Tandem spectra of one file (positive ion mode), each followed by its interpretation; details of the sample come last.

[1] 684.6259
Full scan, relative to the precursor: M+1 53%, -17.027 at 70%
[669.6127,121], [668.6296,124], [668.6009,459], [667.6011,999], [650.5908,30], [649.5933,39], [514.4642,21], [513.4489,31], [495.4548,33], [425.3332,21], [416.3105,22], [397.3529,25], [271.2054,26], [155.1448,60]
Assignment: Reads as inorganic or metal-containing ion. RT 7.0 min. Collision energy 20.

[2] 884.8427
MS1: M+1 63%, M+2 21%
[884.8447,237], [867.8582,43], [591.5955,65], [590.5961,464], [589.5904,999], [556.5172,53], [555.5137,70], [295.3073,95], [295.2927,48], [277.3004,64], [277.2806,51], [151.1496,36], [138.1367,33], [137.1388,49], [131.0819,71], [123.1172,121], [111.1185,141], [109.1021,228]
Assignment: Low-mass fragments fit 111.1185 C8H15+, 109.1021 C8H13+. RT 10.2 min. Collision energy 20.

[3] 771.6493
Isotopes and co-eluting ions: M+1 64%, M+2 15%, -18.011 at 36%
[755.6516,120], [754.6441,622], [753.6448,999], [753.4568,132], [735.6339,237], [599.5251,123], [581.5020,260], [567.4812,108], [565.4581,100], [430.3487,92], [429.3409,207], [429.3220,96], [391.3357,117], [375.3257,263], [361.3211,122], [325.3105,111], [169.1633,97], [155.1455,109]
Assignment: Precursor loses H2O to 753.6448, 2 H2O to 735.6339. RT 6.8 min. Collision energy 20.

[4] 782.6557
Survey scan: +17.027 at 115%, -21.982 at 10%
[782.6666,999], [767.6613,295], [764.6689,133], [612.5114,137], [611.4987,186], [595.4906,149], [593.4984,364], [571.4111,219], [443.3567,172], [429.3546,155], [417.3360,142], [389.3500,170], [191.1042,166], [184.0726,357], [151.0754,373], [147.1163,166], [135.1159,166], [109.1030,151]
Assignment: Low-mass fragments fit 109.1030 C8H13+. RT 6.0 min. Collision energy 20.

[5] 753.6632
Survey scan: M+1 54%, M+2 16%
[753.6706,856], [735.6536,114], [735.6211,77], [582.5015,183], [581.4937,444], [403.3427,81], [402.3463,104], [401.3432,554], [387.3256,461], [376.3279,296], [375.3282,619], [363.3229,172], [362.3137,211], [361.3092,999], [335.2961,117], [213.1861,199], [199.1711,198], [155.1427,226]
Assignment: Precursor loses H2O to 735.6536. Candidate ion formulas, none certain: C45H89N2O6+, score 0.10. RT 6.6 min. Collision energy 20.

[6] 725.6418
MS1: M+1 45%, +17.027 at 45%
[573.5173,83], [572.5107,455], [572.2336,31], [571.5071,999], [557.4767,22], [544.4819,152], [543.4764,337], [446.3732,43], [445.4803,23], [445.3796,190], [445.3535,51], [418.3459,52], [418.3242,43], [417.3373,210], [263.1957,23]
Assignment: Candidate ion formulas, none certain: C43H85N2O6+, score 0.09. RT 6.8 min. Collision energy 20.

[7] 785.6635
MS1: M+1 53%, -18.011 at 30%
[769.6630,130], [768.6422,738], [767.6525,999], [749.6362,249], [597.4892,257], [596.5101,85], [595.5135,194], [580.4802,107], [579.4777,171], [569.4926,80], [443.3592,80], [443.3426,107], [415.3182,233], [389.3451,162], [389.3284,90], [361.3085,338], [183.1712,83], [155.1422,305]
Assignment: Precursor loses NH3 to 768.6422, H2O to 767.6525. RT 7.0 min. Collision energy 20.

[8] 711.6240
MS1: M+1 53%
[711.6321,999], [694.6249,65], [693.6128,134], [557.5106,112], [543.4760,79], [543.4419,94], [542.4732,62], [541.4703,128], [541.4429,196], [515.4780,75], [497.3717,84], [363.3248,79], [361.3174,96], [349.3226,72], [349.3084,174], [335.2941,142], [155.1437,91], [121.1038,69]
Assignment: Precursor loses H2O to 693.6128. Candidate ion formulas, none certain: C42H83N2O6+, score 0.41. RT 6.0 min. Collision energy 20.

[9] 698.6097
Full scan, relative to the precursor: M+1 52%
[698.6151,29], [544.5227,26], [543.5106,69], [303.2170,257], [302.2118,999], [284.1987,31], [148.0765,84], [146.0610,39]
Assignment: Candidate ion formulas, none certain: C45H80NO4+, score 0.26. RT 6.8 min. Collision energy 20.

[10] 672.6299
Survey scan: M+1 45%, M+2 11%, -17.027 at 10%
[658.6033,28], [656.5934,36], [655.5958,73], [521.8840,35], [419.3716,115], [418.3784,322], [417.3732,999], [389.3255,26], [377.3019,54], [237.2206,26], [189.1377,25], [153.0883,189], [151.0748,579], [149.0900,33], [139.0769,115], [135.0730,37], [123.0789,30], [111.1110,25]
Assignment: Tentatively CCCCCCCCCCCCCCCC(=O)Oc1cc2c(c(C)c1C)OC(C)(CCCC(C)CCCC(C)CCCC(C)C)CC2 or a related isomer (C44H78O3, [M+NH4]+). RT 8.4 min. Collision energy 20.
Ranked candidates for C44H78O3 [M+NH4]+: 22% CCCCCCCCCCCCCCCC(=O)Oc1cc2c(c(C)c1C)OC(C)(CCCC(C)CCCC(C)CCCC(C)C)CC2; 7% CCCCCCCCCCCCCCCC(=O)Oc1cc2c(c(C)c1C)OC(C)C(CCCC(C)CCCC(C)CCCC(C)C)C2; 5% CCCCCCCCCCCCCCCCC1(C)CCc2cc(OC(=O)CCCCCCCCCCCCCCC)c(C)c(C)c2O1 (in silico); 3% CCCCCCCCCCCCCCCC(=O)Oc1cc(C)c2c(c1C)CCC(C)(CCCC(C)CCCC(C)CCCC(C)C)O2 (in silico); 63% something else
Peak formulas, by exact mass: m/z 139.0769 C8H11O2+; m/z 151.0748 C9H11O2+; m/z 377.3019 C24H41O3+; m/z 417.3732 C28H49O2+; m/z 655.5958 C44H79O3+ loss of NH3

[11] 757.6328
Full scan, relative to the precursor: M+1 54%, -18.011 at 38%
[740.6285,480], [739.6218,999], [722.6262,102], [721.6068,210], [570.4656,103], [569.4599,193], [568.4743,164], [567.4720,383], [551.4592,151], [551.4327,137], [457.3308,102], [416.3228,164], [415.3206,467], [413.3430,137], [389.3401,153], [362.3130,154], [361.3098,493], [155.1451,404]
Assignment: Precursor loses H2O to 739.6218. Candidate ion formulas, none certain: C46H86NaO6+, score 0.32. RT 6.6 min. Collision energy 20.

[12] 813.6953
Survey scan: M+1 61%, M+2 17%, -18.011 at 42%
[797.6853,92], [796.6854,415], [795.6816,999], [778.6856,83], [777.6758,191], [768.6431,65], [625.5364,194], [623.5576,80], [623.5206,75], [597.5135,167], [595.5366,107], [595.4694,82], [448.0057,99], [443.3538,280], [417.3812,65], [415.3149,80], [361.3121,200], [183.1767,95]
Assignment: Precursor loses H2O to 795.6816, 2 H2O to 777.6758. RT 7.4 min. Collision energy 20.

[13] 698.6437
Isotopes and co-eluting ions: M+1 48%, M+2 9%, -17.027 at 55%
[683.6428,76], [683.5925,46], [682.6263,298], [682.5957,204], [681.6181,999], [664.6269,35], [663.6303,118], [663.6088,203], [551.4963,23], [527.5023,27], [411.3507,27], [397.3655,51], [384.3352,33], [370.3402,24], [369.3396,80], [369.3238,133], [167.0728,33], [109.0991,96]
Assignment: Precursor loses NH3 to 681.6181, H2O + NH3 to 663.6088. Candidate ion formulas, none certain: C46H84NO3+, score 0.77. The first would be C46H80O3 as [M+NH4]+. If C46H84NO3+: peaks explained: 681.6181 C46H81O3+, 663.6088 C46H79O2+, 397.3655 C25H49O3+. RT 7.2 min. Collision energy 20.

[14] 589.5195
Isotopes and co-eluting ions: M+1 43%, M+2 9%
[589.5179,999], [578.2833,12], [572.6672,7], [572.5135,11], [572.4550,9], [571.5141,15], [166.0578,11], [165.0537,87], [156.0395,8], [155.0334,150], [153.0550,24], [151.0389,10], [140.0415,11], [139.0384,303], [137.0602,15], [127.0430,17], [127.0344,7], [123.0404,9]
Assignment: Tentative composition C38H69O4+. RT 6.6 min. Collision energy 20.
Peak formulas, by exact mass: m/z 137.0602 C8H9O2+; m/z 139.0384 C7H7O3+; m/z 153.0550 C8H9O3+; m/z 155.0334 C7H7O4+; m/z 165.0537 C9H9O3+; m/z 571.5141 C38H67O3+ loss of H2O; m/z 589.5179 C38H69O4+ precursor

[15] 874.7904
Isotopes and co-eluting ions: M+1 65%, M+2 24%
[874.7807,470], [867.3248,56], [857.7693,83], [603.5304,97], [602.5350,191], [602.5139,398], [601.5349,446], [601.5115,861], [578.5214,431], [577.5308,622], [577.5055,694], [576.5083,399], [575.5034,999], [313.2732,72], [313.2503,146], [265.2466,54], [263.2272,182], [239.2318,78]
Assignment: Ion formula C55H104NO6+; adduct and structure open. Class: Glycerolipids. This scan alone may not settle the call. RT 8.6 min. Collision energy 20.
Peak formulas, by exact mass: m/z 313.2503 C22H33O+; m/z 313.2732 C19H37O3+; m/z 575.5034 C37H67O4+; m/z 601.5349 C36H73O6+; m/z 602.5350 C35H72NO6+; m/z 603.5304 C39H71O4+; m/z 857.7693 C55H101O6+ loss of NH3; m/z 874.7807 C55H104NO6+ precursor

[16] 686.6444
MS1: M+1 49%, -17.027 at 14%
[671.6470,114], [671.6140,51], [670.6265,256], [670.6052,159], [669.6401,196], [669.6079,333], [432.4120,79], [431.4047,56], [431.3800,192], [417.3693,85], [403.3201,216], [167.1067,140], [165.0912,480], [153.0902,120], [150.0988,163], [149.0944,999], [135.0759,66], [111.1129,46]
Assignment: Tentatively CCCCCCCCCCCCCCCC(=O)Oc1c(C)c(C)c2c(c1C)CCC(C)(CCCC(C)CCCC(C)CCCC(C)C)O2 or a related isomer (C45H80O3, [M+NH4]+). RT 8.6 min. Collision energy 20.
Ranked candidates for C45H80O3 [M+NH4]+: 62% CCCCCCCCCCCCCCCC(=O)Oc1c(C)c(C)c2c(c1C)CCC(C)(CCCC(C)CCCC(C)CCCC(C)C)O2; 10% CCCCCCCCCCCCCCCCC1(C)CCc2c(C)c(OC(=O)CCCCCCCCCCCCCCC)c(C)c(C)c2O1; 28% something else
Peak formulas, by exact mass: m/z 149.0944 C10H13O+; m/z 153.0902 C9H13O2+; m/z 165.0912 C10H13O2+; m/z 167.1067 C10H15O2+; m/z 403.3201 C26H43O3+; m/z 417.3693 C28H49O2+

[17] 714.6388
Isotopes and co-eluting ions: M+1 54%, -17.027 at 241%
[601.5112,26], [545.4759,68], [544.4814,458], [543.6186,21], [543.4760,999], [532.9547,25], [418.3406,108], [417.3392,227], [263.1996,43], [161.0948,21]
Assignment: Candidate ion formulas, none certain: C46H84NO4+, score 0.56. The first would be C46H80O4 as [M+NH4]+. If C46H84NO4+: main product ions: 543.4760 C36H63O3+, 417.3392 C27H45O3+, 263.1996 C17H27O2+. RT 6.4 min. Collision energy 20.

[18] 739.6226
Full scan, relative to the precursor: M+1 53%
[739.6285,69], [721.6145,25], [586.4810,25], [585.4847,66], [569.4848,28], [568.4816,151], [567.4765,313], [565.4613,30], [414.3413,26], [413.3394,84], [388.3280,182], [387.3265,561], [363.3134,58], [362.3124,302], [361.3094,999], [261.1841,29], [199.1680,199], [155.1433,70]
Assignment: Candidate ion formulas, none certain: C47H84N2O2P+, score 0.10. RT 6.5 min. Collision energy 20.

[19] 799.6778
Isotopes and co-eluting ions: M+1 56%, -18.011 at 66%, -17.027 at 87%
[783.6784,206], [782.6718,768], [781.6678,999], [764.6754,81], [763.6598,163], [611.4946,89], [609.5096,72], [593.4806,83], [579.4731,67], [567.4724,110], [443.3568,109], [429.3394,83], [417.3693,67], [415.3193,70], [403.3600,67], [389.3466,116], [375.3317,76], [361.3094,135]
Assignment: Precursor loses H2O to 781.6678, 2 H2O to 763.6598. RT 6.0 min. Collision energy 20.

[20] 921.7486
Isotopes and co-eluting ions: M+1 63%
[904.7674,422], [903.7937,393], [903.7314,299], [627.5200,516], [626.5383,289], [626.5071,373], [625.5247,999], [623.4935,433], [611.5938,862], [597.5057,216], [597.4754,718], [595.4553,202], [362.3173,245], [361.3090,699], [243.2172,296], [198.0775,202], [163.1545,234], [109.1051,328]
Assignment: Low-mass fragments fit 163.1545 C6H19N4O+. RT 7.8 min. Collision energy 20.

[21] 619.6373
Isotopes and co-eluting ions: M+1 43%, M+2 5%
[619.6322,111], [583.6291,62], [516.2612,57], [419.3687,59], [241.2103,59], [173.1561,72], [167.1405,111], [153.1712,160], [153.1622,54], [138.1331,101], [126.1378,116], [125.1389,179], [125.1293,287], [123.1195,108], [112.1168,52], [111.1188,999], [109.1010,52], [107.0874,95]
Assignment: Low-mass fragments fit 153.1622 C11H21+, 107.0874 C8H11+. RT 7.5 min. Collision energy 20.

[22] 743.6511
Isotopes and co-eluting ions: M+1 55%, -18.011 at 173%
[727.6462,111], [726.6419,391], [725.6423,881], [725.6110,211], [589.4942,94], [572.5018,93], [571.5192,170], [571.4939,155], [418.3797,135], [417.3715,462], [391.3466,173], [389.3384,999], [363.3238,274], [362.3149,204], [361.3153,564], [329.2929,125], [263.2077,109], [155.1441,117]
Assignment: Precursor loses H2O to 725.6423. Candidate ion formulas, none certain: C43H87N2O7+, score 0.21. RT 6.2 min. Collision energy 20.

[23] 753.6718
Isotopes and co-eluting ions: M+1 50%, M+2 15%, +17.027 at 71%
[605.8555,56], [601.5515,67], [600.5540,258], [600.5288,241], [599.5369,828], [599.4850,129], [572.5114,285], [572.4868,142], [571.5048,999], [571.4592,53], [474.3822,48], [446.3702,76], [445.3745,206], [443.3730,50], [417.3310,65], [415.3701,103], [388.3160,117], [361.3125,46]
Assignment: Candidate ion formulas, none certain: C45H89N2O6+, score 0.10. RT 7.3 min. Collision energy 20.

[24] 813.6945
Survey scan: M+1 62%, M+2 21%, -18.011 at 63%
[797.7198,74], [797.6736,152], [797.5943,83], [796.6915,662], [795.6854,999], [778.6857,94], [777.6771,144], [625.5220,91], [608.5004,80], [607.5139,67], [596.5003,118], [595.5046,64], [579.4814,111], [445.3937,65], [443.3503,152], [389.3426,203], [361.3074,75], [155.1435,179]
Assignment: Precursor loses H2O to 795.6854, 2 H2O to 777.6771. RT 6.2 min. Collision energy 20.

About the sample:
Listed for the study as a whole: Oryza sativa, blank sample, Lactuca sativa var. capitata, Allium cepa
Mass spectrometer: Waters Xevo G2 Q-Tof
Sample metadata: organism: Houttuynia cordata; tissue: shoot system
Study: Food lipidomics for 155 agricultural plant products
